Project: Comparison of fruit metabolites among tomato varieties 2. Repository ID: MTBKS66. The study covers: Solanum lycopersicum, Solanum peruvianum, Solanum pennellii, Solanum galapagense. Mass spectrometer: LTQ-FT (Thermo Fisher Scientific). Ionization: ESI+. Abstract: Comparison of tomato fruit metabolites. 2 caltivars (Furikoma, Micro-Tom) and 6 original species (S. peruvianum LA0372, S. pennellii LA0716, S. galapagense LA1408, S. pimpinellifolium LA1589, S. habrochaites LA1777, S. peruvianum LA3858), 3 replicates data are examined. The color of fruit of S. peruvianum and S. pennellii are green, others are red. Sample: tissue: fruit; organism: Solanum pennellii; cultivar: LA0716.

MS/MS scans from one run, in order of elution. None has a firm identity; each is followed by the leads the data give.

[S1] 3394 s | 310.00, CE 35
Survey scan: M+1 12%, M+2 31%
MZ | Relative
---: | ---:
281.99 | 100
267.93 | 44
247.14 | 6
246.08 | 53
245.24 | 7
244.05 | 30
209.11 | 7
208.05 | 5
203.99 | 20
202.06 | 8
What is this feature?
Likely inorganic or metal-containing ion. This scan alone may not settle the call. Estimated probability 0.78.

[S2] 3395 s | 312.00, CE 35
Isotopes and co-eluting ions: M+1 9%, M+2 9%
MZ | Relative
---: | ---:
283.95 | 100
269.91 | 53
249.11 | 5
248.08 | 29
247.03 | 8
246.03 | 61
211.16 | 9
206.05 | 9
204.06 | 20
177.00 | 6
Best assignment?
Likely inorganic or metal-containing ion. Estimated probability 0.80.

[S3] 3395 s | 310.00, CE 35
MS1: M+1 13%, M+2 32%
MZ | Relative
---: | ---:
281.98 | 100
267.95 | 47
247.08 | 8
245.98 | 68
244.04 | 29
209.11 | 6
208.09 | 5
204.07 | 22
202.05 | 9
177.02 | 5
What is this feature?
Likely inorganic or metal-containing ion. This scan alone may not settle the call. Estimated probability 0.78.

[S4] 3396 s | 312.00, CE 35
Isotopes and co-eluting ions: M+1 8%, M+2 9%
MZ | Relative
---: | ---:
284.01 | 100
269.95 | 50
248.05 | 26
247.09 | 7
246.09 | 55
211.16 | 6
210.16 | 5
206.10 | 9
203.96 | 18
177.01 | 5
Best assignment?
Likely inorganic or metal-containing ion. This scan alone may not settle the call. Estimated probability 0.78.

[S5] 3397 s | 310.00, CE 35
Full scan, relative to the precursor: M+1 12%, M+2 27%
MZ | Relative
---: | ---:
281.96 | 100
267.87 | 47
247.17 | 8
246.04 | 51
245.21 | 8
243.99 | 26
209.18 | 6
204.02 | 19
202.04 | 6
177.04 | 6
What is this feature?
Likely inorganic or metal-containing ion. This scan alone may not settle the call. Estimated probability 0.78.

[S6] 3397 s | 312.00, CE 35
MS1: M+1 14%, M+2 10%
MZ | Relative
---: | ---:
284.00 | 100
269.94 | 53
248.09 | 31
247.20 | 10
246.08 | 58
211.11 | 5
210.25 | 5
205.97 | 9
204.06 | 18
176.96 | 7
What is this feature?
Likely inorganic or metal-containing ion. This scan alone may not settle the call. Estimated probability 0.78.

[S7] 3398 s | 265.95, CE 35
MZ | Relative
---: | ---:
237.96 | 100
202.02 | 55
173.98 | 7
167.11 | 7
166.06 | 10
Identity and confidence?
Likely inorganic or metal-containing ion. This scan alone may not settle the call. Estimated probability 0.78.

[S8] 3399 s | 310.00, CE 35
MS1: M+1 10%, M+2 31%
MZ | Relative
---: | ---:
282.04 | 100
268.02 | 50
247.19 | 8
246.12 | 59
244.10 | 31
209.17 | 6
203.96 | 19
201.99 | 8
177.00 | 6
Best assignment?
Likely inorganic or metal-containing ion. This scan alone may not settle the call. Estimated probability 0.78.
